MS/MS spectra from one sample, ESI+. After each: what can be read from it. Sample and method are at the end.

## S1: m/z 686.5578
Top (>50%) at m/z 241.0693 [C11H13O6+].
High (20-50%) at m/z 197.0796 [C10H13O4+], 221.0491, 223.0588 [C11H11O5+], 239.0551, 297.1276, 317.2113 [C23H27N+•], 577.3804.
Mid (5-20%) at m/z 224.0676 [C11H12O5+•], 242.0695, 295.1142 [C15H19O6+], 298.1363, 314.1305, 315.1441.
What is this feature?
Tentative composition C39H76NO8+. This scan alone may not settle the call. Estimated probability 0.69. It comes off at 12.3 min.

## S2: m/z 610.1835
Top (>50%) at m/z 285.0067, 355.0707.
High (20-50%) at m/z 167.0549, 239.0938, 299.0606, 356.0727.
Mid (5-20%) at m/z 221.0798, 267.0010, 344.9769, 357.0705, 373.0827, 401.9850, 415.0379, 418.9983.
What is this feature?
Likely siloxane background ion. This scan alone may not settle the call. Estimated probability 0.93. It comes off at 12.6 min.

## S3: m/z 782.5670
Top (>50%) at m/z 184.0723.
Mid (5-20%) at m/z 146.9799, 577.5195, 599.4991 [C39H67O4+], 721.4796, 723.4938 [C41H72O8P+], 780.5542, 782.5639 [C44H81NO8P+ precursor].
Low (<5%) at m/z 185.0760, 336.1471, 597.4873, 724.4911.
What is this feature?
Tentative composition C44H81NO8P+. Likely class: Glycerophospholipids. Estimated probability 0.70. It comes off at 12.4 min.

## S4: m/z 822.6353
Top (>50%) at m/z 184.0733.
Mid (5-20%) at m/z 146.9829 [C4H4O4P+], 179.0912, 232.1393, 278.1329, 291.2228, 549.2711, 615.5653 [C41H75O3+], 619.5908, 639.5988, 756.5429, 761.5325, 763.5513, 822.6409 [C48H89NO7P+ precursor].
What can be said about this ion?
Likely the lipid PC O-40:5 (C48H88NO7P, [M+H]+). Estimated probability 0.75. It comes off at 12.6 min.

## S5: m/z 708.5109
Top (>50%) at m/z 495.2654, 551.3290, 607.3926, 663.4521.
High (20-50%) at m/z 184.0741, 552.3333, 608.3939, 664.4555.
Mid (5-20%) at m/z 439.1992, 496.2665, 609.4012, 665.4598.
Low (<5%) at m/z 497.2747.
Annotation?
Losses from the precursor: C2H7N to 663.4521. Ranked ion formulas (unconfirmed): C51H66NO+, score 0.08. It comes off at 13.0 min.

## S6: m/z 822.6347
Top (>50%) at m/z 184.0731.
Mid (5-20%) at m/z 86.0938, 146.9786, 185.0738, 617.5965, 756.5561, 763.5734, 764.5547 [C44H79NO7P+], 765.5650, 818.6023, 822.6339 [C48H89NO7P+ precursor].
Low (<5%) at m/z 168.1063, 761.5510, 786.5170.
Annotation?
Likely the lipid PC O-40:5 (C48H88NO7P, [M+H]+). Estimated probability 0.87. It comes off at 12.0 min.

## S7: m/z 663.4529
Top (>50%) at m/z 495.2634 [C30H40O4P+], 551.3256 [C34H48O4P+], 607.3917.
High (20-50%) at m/z 439.2064, 496.2708 [C30H41O4P+•], 552.3307.
Mid (5-20%) at m/z 363.1820, 383.1409, 440.2016, 551.4091, 608.4033, 663.4517 [C42H64O4P+ precursor].
Low (<5%) at m/z 101.0766, 553.3632.
What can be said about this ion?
[M+H]+ of C42H63O4P; best candidate, uncertain: Tris(2,4-di-tert-butylphenyl)phosphate, CC(C)(C)c1ccc(OP(=O)(Oc2ccc(C(C)(C)C)cc2C(C)(C)C)Oc2ccc(C(C)(C)C)cc2C(C)(C)C)c(C(C)(C)C)c1. Likely class: Organic phosphoric acids and derivatives. Estimated probability 0.60. It comes off at 12.9 min.
Chance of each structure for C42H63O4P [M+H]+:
Tris(2,4-di-tert-butylphenyl)phosphate, CC(C)(C)c1ccc(OP(=O)(Oc2ccc(C(C)(C)C)cc2C(C)(C)C)Oc2ccc(C(C)(C)C)cc2C(C)(C)C)c(C(C)(C)C)c1 0.60
none of these 0.40

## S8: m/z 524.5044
Top (>50%) at m/z 250.2513 [C17H32N+].
High (20-50%) at m/z 251.2536, 264.2663 [C18H34N+].
Mid (5-20%) at m/z 111.0773, 135.1132, 184.0714, 209.1184, 238.2503 [C16H32N+], 265.2731, 268.2643, 282.2799, 295.1492, 298.3530, 522.5956.
Identity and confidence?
Tentative composition C33H66NO3+. This scan alone may not settle the call. Estimated probability 0.78. It comes off at 11.9 min.

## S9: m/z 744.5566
Top (>50%) at m/z 184.0723, 605.5460 [C39H73O4+].
High (20-50%) at m/z 164.0051, 603.5359, 606.5513, 703.4651.
Mid (5-20%) at m/z 120.9669 [C2H2O4P+], 185.0756, 241.0776, 601.5289 [C36H74O4P+], 604.5363, 704.4853, 741.5142, 742.5828.
What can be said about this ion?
Composition C41H79NO8P+; not identified further. Likely class: Glycerophospholipids. This scan alone may not settle the call. Estimated probability 0.93. It comes off at 12.6 min.

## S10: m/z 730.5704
Top (>50%) at m/z 184.0721, 339.2893 [C24H37N+•].
Mid (5-20%) at m/z 337.2838 [C18H42O3P+], 340.2921, 390.2769 [C27H36NO+], 587.5518, 589.5493 [C39H73O3+], 669.4992.
Low (<5%) at m/z 81.0658, 191.1818, 338.2755, 392.2897, 727.6085, 728.5410.
Annotation?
Tentative composition C41H81NO7P+. This scan alone may not settle the call. Estimated probability 0.89. It comes off at 12.8 min.

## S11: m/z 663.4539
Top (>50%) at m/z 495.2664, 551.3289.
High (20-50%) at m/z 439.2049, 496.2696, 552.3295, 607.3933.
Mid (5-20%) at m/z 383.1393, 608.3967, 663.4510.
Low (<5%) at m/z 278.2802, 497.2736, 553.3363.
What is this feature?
Composition C42H64O4P+; not identified further. This scan alone may not settle the call. It comes off at 12.9 min.

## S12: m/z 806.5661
Top (>50%) at m/z 146.9793, 184.0726.
High (20-50%) at m/z 603.5391, 623.5004 [C41H67O4+], 625.5112, 749.5036 [C43H74O8P+], 750.5086, 751.5215 [C43H76O8P+], 806.5648 [C46H81NO8P+ precursor].
Mid (5-20%) at m/z 361.2737, 624.5215, 626.5172, 627.5308 [C41H71O4+], 747.4957.
What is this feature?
A weak lead: PC 38:6, C46H80NO8P, [M+H]+. Estimated probability 0.59. It comes off at 11.5 min.

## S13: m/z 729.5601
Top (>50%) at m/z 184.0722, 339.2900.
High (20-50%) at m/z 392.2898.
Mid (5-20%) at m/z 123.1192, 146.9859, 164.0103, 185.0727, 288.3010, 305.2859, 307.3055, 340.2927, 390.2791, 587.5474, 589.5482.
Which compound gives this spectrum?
Tentative composition C41H79NO7P+. The selected precursor is its M+1 isotope peak. Estimated probability 0.85. It comes off at 11.8 min.

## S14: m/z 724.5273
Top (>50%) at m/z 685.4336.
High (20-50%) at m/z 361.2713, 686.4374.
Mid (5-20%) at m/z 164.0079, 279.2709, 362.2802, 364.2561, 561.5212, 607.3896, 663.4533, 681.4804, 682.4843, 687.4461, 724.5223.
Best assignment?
Tentative composition C41H75NO7P+. This scan alone may not settle the call. Some main peaks are unassigned, so the spectrum may be mixed. It comes off at 13.0 min.

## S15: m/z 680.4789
Top (>50%) at m/z 495.2654, 551.3286, 607.3901 [C38H56O4P+], 663.4527 [C42H64O4P+].
High (20-50%) at m/z 496.2693, 552.3317, 608.3932, 664.4559.
Mid (5-20%) at m/z 439.2026 [C26H32O4P+], 553.3358, 609.3969, 665.4596.
Low (<5%) at m/z 440.2078, 497.2696.
Identity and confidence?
Tentative composition C42H67NO4P+. Likely class: Organic phosphoric acids and derivatives. Estimated probability 0.86. It comes off at 13.0 min.

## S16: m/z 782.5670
Top (>50%) at m/z 184.0727.
Mid (5-20%) at m/z 146.9792, 723.4973, 780.5531, 782.5651 [C44H81NO8P+ precursor].
Low (<5%) at m/z 599.4969 [C39H67O4+].
What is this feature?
Tentative composition C44H81NO8P+. Likely class: Glycerophospholipids. Estimated probability 0.70. It comes off at 11.8 min.

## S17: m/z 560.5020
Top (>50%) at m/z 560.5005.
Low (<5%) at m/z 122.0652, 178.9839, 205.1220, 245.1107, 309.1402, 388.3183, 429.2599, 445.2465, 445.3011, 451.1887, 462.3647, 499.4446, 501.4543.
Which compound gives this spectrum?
Composition C34H67NNaO3+; not identified further. This ion alone may not settle the call. It comes off at 12.5 min.

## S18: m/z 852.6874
Top (>50%) at m/z 184.0726.
Mid (5-20%) at m/z 86.0916, 782.5757, 792.5890, 808.0132, 850.6575.
Low (<5%) at m/z 109.0670, 124.9969, 146.9866, 233.2238 [C17H29+], 402.2873, 482.3297, 793.6234, 850.7241.
Annotation?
C50H95NO7P+; most likely C50H94NO7P as [M+H]+. No structure assigned. This scan alone may not settle the call. Estimated probability 0.75. It comes off at 12.3 min.

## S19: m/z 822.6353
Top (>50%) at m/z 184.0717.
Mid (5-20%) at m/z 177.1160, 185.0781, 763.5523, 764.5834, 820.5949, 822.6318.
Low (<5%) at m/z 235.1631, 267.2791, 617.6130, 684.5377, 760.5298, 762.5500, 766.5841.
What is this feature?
C48H89NO7P+; most likely C48H88NO7P as [M+H]+. No structure assigned. Likely class: Glycerophospholipids. Estimated probability 0.75. It comes off at 12.5 min.

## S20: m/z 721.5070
Top (>50%) at m/z 184.0733, 361.2753.
High (20-50%) at m/z 551.3309, 607.3904, 663.4526 [C42H64O4P+], 681.4894, 682.4875 [C42H69NO4P+], 685.4363.
Mid (5-20%) at m/z 117.0657, 362.2755, 439.2225 [C26H34NO3P+•], 552.3293 [C34H49O4P+•], 578.5335, 583.5099.
What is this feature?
Tentative composition C44H70N2O4P+. This ion alone may not settle the call. Estimated probability 0.73. It comes off at 13.0 min.

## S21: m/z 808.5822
Top (>50%) at m/z 146.9803, 184.0722, 808.5817 [C46H83NO8P+ precursor].
High (20-50%) at m/z 625.5156, 627.5288 [C41H71O4+], 749.5050 [C43H74O8P+], 751.5240 [C43H76O8P+].
Mid (5-20%) at m/z 603.5347, 623.5057, 626.5211 [C37H73NO4P+], 747.4976, 750.5103, 752.5246, 806.5709.
Annotation?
Likely the lipid PC 38:5 (C46H82NO8P, [M+H]+). This scan alone may not settle the call. Estimated probability 0.72. It comes off at 11.9 min.

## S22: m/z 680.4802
Top (>50%) at m/z 495.2658, 551.3278 [C34H48O4P+], 607.3898 [C38H56O4P+], 663.4542.
High (20-50%) at m/z 496.2690, 552.3317, 608.3939, 664.4528.
Mid (5-20%) at m/z 439.2018 [C26H32O4P+], 553.3376, 609.4013 [C38H58O4P+], 665.4567.
Low (<5%) at m/z 440.2039, 497.2686.
Identity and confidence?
[M+NH4]+ of C42H63O4P; best candidate, uncertain: Tris(2,4-di-tert-butylphenyl)phosphate, CC(C)(C)c1ccc(OP(=O)(Oc2ccc(C(C)(C)C)cc2C(C)(C)C)Oc2ccc(C(C)(C)C)cc2C(C)(C)C)c(C(C)(C)C)c1. Likely class: Organic phosphoric acids and derivatives. Estimated probability 0.63. It comes off at 12.9 min.
Chance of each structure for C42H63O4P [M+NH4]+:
Tris(2,4-di-tert-butylphenyl)phosphate, CC(C)(C)c1ccc(OP(=O)(Oc2ccc(C(C)(C)C)cc2C(C)(C)C)Oc2ccc(C(C)(C)C)cc2C(C)(C)C)c(C(C)(C)C)c1 0.63
none of these 0.37

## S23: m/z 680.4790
Top (>50%) at m/z 495.2651 [C30H40O4P+], 551.3279, 607.3898 [C38H56O4P+], 663.4531.
High (20-50%) at m/z 184.0712, 496.2693 [C30H41O4P+•], 552.3284, 608.3917, 664.4647.
Mid (5-20%) at m/z 185.0765, 391.3136, 439.2035, 551.4554, 665.4680.
Which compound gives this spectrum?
Tentative composition C42H67NO4P+. Likely class: Organic phosphoric acids and derivatives. This scan alone may not settle the call. Estimated probability 0.84. It comes off at 12.9 min.

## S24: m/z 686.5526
Top (>50%) at m/z 241.0695 [C11H13O6+].
High (20-50%) at m/z 221.0447, 223.0577 [C11H11O5+], 239.0552, 295.1156 [C15H19O6+], 297.1300 [C15H21O6+].
Mid (5-20%) at m/z 149.0558, 169.0528, 195.0645 [C10H11O4+], 197.0773, 240.0568, 313.1244 [C15H21O7+], 317.2043, 577.3756.
Annotation?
Tentative composition C39H76NO8+. This scan alone may not settle the call. Estimated probability 0.66. It comes off at 12.3 min.

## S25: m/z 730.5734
Top (>50%) at m/z 184.0737.
High (20-50%) at m/z 339.2889.
Mid (5-20%) at m/z 163.1478 [C12H19+], 195.0920, 265.2577, 303.2280 [C20H31O2+], 337.2750, 340.2862, 363.3002, 392.3011, 670.4980.
Low (<5%) at m/z 367.1848 [C16H32O7P+], 494.3302, 683.4900.
Identity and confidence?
Tentative composition C41H81NO7P+. It comes off at 11.7 min.

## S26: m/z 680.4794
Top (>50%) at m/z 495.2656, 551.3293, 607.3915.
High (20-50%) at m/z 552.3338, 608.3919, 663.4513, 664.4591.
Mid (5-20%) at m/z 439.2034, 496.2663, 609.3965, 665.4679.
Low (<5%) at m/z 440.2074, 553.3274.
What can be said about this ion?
Tentative composition C42H67NO4P+. It comes off at 12.9 min.

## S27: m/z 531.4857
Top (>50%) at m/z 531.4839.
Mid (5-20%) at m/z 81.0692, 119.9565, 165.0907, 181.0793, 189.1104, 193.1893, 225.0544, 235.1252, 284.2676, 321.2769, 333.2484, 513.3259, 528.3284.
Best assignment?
Tentative composition C32H64N2NaO2+. This ion alone may not settle the call. It comes off at 12.0 min.

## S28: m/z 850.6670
Top (>50%) at m/z 184.0718.
Mid (5-20%) at m/z 124.9998 [C2H6O4P+], 146.9792, 185.0778, 787.5374, 789.5627, 789.6141 [C48H86O6P+], 793.6253, 808.0040, 848.6534.
Low (<5%) at m/z 276.0153, 782.5557, 791.5722, 792.6039.
What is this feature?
Likely the lipid PC O-42:5 (C50H92NO7P, [M+H]+). Estimated probability 0.75. It comes off at 12.1 min.

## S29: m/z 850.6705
Top (>50%) at m/z 184.0729.
High (20-50%) at m/z 185.0735.
Mid (5-20%) at m/z 186.0821, 789.5795, 791.5847 [C47H84O7P+], 807.9922, 848.6385.
Low (<5%) at m/z 123.0792 [C8H11O+], 205.1245, 240.0988, 355.0684, 586.7352, 789.4995, 790.5670.
Best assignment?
Likely the lipid PC O-42:5 (C50H92NO7P, [M+H]+). This scan alone may not settle the call. Estimated probability 0.89. It comes off at 12.7 min.

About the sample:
Source: Homo sapiens
Acquired on: maXis
This injection: extract: ethyl acetate and methanol; clinical group: cystic fibrosis; method: Bruker maXis Impact II, C18 reversed-phase LC-MS/MS; material: sputum
Dataset: Longitudinal CF Sputum Samples
Keywords: Cystic Fibrosis
MassIVE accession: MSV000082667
